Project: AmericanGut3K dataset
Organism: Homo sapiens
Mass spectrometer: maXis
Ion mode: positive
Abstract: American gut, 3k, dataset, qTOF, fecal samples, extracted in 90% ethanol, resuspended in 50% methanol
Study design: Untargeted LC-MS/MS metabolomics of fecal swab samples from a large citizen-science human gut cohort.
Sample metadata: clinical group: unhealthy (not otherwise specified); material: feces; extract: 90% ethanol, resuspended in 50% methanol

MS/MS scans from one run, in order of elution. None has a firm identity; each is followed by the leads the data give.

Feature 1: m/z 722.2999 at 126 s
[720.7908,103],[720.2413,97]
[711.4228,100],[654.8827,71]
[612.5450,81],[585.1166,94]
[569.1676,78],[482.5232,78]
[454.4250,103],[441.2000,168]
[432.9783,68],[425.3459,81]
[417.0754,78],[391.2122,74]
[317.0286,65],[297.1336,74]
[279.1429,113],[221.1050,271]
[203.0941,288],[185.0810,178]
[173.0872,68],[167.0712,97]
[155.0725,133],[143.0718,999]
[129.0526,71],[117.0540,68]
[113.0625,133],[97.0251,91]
Low-mass fragments fit 117.0540 C5H9O3+.

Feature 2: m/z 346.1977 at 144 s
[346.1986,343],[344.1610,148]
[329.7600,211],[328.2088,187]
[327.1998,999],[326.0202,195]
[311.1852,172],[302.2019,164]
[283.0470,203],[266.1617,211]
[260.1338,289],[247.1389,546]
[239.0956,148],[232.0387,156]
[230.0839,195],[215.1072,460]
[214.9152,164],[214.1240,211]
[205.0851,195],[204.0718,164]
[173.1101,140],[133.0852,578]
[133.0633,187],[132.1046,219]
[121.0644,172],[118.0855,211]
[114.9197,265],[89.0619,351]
Best ion formula, uncertain: C15H28N3O6+. A better scan would help confirm this. Much of the strong signal is not assigned to this ion.

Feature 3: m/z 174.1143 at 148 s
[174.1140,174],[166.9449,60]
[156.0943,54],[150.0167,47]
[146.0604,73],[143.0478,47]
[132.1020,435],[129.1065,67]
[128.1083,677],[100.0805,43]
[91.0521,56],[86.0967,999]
Neutral losses: CH2O2 to 128.1083. Low-mass fragments fit 132.1020 C6H14NO2+, 86.0967 C5H12N+. Commonly read as 86.0967 (leucine or isoleucine immonium), though other structures fit.

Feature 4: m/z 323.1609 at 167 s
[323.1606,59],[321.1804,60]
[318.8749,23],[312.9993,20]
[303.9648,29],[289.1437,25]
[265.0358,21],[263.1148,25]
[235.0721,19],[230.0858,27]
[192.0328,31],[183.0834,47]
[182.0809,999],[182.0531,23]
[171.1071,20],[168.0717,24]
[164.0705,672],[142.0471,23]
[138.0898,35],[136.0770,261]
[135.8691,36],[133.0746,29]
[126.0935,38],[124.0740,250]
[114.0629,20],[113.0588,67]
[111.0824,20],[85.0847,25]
Best ion formula, uncertain: C16H23N2O5+. A better scan would help confirm this.
Fragment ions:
113.0588: C6H9O2+
164.0705: C9H10NO2+
182.0809: C9H12NO3+
323.1606: precursor

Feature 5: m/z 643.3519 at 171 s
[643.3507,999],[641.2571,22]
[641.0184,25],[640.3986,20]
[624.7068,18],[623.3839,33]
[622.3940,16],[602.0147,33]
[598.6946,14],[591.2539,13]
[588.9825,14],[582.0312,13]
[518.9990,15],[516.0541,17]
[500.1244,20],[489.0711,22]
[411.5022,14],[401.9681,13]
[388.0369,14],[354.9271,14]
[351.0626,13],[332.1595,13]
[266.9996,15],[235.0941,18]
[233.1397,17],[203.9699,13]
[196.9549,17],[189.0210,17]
Best ion formula, uncertain: C27H56NaO15+. This ion alone may not settle the call.

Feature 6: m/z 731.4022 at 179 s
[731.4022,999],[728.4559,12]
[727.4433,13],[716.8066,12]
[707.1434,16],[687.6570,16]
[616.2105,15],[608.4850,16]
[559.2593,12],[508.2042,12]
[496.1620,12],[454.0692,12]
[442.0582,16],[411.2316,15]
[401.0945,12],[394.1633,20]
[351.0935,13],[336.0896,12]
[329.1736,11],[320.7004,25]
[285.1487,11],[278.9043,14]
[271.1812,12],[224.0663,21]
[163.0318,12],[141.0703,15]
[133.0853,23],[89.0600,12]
Best ion formula, uncertain: C31H64NaO17+. This ion alone may not settle the call.

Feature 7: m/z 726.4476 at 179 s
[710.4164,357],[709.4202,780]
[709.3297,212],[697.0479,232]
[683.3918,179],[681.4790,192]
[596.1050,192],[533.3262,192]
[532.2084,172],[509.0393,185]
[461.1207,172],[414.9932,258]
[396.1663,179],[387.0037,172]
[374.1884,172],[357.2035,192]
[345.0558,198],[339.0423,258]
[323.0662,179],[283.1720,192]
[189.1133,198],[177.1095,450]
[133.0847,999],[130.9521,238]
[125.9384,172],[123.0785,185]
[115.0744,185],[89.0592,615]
Best ion formula, uncertain: C31H68NO17+. A better scan would help confirm this.

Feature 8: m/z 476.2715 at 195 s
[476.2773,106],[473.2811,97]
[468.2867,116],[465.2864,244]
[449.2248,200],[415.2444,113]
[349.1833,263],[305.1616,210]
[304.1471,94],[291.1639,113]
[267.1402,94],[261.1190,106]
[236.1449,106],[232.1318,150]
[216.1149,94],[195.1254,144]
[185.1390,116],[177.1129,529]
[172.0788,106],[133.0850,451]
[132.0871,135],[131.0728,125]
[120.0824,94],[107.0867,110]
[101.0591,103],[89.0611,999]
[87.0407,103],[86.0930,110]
Best ion formula, uncertain: C20H38N5O8+. This spectrum alone may not be enough to confirm it.
Fragment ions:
101.0591: C5H9O2+
131.0728: C9H9N+•
185.1390: C8H17N4O+
195.1254: C11H17NO2+•
232.1318: C14H18NO2+
261.1190: C9H17N4O5+
291.1639: C11H23N4O5+
304.1471: C7H22N5O8+
305.1616: C17H23NO4+•
